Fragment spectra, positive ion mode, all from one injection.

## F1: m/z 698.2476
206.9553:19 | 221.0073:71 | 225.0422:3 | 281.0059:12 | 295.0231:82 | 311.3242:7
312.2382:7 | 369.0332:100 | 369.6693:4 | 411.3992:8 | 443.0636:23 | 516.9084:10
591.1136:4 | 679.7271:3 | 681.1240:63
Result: Reads as siloxane background ion. This scan alone may not settle the call. Estimated probability 0.93. RT 3787 s.

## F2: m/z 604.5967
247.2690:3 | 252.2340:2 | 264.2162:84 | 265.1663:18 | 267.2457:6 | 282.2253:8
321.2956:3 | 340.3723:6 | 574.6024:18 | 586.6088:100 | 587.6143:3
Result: The ion is C40H78NO2+. This scan alone may not settle the call. Some main peaks are unassigned, so the spectrum may be mixed. RT 3789 s.

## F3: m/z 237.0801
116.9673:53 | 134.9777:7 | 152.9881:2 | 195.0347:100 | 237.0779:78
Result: Reads as calcium adduct ion (CaC8H21O3S+). Estimated probability 0.93. RT 3835 s.

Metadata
Organism or sample type: Mus musculus
Study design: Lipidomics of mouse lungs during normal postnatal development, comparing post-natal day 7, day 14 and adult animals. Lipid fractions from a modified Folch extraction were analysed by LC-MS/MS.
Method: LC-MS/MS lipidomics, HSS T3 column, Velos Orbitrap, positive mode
Material: lung
Strain: C57BL/6J
Title: Lipidomics reveals dramatic lipid compositional changes in the maturing postnatal lung
Keywords: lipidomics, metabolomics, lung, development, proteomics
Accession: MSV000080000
